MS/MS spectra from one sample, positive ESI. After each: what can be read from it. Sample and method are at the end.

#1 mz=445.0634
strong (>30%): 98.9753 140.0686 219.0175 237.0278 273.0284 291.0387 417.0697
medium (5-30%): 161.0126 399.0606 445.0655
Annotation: Reads as metal adduct ion. Retention 1.0 min.

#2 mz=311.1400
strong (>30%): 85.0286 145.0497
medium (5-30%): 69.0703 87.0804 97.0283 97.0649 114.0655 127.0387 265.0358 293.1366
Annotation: Fragments with one fitting formula: 85.0286 C4H5O2+, 69.0703 C5H9+. Retention 1.5 min.

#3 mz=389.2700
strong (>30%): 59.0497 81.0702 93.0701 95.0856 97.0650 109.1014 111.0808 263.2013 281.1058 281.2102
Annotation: Fragments: 281.2102 C17H29O3+, 109.1014 C8H13+, 97.0650 C6H9O+, 95.0856 C7H11+, 93.0701 C7H9+, 81.0702 C6H9+. Ion formula probably C24H37O4+. Retention 4.6 min.
Chance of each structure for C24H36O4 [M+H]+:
  3,12-Diketocholanic acid, CC(CCC(=O)O)C1CCC2C3CCC4CC(=O)CCC4(C)C3CC(=O)C12C 0.10
  not listed 0.90

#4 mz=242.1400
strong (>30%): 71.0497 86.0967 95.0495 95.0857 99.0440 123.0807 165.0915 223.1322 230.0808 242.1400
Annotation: Ion formula probably C12H20NO4+. Another ion of the same compound would help confirm this. Retention 0.8 min.

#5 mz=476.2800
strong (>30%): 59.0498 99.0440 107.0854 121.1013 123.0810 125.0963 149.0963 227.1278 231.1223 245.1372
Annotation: Fragments with one fitting formula: 107.0854 C8H11+, 59.0498 C3H7O+. Retention 3.7 min.

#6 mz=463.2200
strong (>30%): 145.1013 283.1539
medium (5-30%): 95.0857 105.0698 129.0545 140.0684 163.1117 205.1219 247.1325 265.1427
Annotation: Fragments with one fitting formula: 145.1013 C11H13+, 105.0698 C8H9+, 95.0857 C7H11+. Retention 0.7 min.

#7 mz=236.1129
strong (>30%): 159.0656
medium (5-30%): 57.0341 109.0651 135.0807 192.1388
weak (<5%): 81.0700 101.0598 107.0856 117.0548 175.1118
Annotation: [M+NH4]+ of C9H14O6; best candidate, uncertain: triacetin, CC(=O)OCC(COC(C)=O)OC(C)=O. Retention 2.6 min.
Chance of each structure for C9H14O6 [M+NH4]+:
  triacetin, CC(=O)OCC(COC(C)=O)OC(C)=O 0.63
  1,1-diacetyloxypropan-2-yl acetate, CC(=O)OC(C)C(OC(C)=O)OC(C)=O 0.19
  3,3-diacetyloxypropyl acetate, CC(=O)OCCC(OC(C)=O)OC(C)=O 0.08
  not listed 0.10

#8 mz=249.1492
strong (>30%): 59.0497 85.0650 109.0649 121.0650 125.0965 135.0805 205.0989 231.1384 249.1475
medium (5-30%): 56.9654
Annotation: The ion is C15H21O3+. A better scan would help confirm this. Retention 4.1 min.

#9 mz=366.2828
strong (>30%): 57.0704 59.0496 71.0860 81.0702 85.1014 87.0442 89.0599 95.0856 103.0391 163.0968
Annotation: C18H40NO6+; most likely C18H36O6 as [M+NH4]+. No structure assigned. A better scan would help confirm this. Retention 5.3 min.
Chance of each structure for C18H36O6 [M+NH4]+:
  2-[2-[2-(2-decoxyethoxy)ethoxy]ethoxy]acetic acid, CCCCCCCCCCOCCOCCOCCOCC(=O)O 0.31
  not listed 0.69

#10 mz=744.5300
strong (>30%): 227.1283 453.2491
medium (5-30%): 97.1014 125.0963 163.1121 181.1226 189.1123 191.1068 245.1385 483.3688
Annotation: Ion formula probably C40H74NO11+. Retention 5.9 min.

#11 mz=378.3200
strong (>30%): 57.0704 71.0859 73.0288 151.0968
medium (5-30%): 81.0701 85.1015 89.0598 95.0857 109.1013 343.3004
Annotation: C20H44NO5+; most likely C20H40O5 as [M+NH4]+. No structure assigned. Retention 5.7 min.
Chance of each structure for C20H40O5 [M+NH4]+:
  CCCCCCCCCCCCCOCCOCCOCCOC=O (in silico) 0.17
  not listed 0.83

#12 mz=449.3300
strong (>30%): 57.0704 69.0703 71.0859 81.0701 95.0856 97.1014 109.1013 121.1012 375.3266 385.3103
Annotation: Fragments with one fitting formula: 109.1013 C8H13+, 95.0856 C7H11+, 81.0701 C6H9+. Retention 5.5 min.

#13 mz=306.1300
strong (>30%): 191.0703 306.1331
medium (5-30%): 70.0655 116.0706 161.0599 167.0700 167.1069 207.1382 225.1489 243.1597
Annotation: Fragments with one fitting formula: 116.0706 C5H10NO2+, 70.0655 C4H8N+. Retention 1.7 min.

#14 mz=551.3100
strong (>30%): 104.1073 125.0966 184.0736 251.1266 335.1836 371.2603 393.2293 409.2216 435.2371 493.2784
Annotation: Fragments with one fitting formula: 104.1073 C5H14NO+. Retention 3.7 min.

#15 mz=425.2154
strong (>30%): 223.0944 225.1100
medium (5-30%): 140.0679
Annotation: C20H34NaO8+; most likely C20H34O8 as [M+Na]+. No structure assigned. A better scan would help confirm this. Retention 1.3 min.

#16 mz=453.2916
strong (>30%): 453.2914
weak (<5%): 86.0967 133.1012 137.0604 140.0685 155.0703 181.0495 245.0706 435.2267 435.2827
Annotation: Precursor loses H2O to 435.2827. Fragments with one fitting formula: 86.0967 C5H12N+. Retention 2.8 min.

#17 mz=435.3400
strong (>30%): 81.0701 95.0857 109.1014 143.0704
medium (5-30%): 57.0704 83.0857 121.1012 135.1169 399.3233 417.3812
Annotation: Ranked ion formulas (unconfirmed): C22H47N2O6+ (95% of fragment height). The first would be C22H46N2O6 as [M+H]+. Fragments with one fitting formula: 109.1014 C8H13+, 95.0857 C7H11+, 81.0701 C6H9+. Retention 5.8 min.

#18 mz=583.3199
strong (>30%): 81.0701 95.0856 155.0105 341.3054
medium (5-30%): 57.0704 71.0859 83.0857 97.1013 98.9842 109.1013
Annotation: Tentatively the lipid LPI 18:0 (C27H53O12P, [M+H-H2O]+). Retention 5.3 min.

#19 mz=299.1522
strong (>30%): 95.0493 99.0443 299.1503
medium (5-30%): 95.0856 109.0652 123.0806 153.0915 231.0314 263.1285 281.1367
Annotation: Fragments with one fitting formula: 109.0652 C7H9O+, 95.0856 C7H11+. Retention 2.0 min.

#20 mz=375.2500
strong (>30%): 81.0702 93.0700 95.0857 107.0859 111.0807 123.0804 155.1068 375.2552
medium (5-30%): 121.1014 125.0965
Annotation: Main product ions: 155.1068 C9H15O2+, 95.0857 C7H11+. Ion formula probably C23H35O4+. Retention 4.1 min.

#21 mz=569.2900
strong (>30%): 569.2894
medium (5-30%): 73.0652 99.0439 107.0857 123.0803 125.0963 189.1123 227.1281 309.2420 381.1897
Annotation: Fragments with one fitting formula: 107.0857 C8H11+, 73.0652 C4H9O+. Retention 4.4 min.

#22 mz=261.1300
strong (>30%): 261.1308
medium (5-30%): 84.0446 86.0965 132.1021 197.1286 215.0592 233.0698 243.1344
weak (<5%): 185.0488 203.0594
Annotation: Unknown. Retention 0.7 min.

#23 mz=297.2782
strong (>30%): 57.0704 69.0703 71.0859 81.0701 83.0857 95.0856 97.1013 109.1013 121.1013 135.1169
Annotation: Tentatively the lipid FA 18:1 methyl ester (C19H36O2, [M+H]+). Retention 5.5 min.

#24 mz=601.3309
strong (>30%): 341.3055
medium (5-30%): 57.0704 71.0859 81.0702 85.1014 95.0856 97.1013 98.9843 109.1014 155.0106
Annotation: Main product ions: 341.3055 C21H41O3+, 155.0106 C3H8O5P+, 98.9843 H4O4P+, 95.0856 C7H11+, 71.0859 C5H11+, 57.0704 C4H9+. Tentatively the lipid LPI 18:0 (C27H53O12P, [M+H]+). Retention 5.3 min.

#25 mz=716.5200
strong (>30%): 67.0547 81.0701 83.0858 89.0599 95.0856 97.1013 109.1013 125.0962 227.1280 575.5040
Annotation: The ion is C39H75NO8P+. Likely class: Glycerophospholipids. A better scan would help confirm this. Retention 5.6 min.

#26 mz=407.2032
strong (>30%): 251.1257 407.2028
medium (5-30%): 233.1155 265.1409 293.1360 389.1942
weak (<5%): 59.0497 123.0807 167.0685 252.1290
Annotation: Ion formula probably C20H32NaO7+. A better scan would help confirm this. Retention 3.3 min.

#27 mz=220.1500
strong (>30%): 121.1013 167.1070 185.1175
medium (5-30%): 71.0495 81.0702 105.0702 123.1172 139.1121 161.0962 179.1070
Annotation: Fragments with one fitting formula: 71.0495 C4H7O+. Retention 2.2 min.

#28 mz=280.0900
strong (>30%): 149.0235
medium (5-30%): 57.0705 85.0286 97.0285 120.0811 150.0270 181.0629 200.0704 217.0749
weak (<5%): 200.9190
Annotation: Fragments with one fitting formula: 85.0286 C4H5O2+, 57.0705 C4H9+. Retention 1.0 min.

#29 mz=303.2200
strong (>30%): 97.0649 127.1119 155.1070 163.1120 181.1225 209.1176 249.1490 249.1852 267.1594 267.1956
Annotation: No confident match or formula. Retention 2.8 min.

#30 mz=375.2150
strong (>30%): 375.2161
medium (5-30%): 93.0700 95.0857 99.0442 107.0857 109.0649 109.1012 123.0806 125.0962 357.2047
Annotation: Ranked ion formulas (unconfirmed): C22H31O5+ (100% of fragment height); C20H32NaO5+ (100% of fragment height). Precursor loses H2O to 357.2047. Fragments with one fitting formula: 109.1012 C8H13+, 107.0857 C8H11+, 95.0857 C7H11+. Retention 3.9 min.

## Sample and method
Organism: Homo sapiens
Acquired on: Q Exactive
Clinical group: healthy
Method: C18 positive ESI, Q Exactive
Extract: ethanol-water (9:1)
Material: vagina
Title: Amerindians UrbanizationGradient
MassIVE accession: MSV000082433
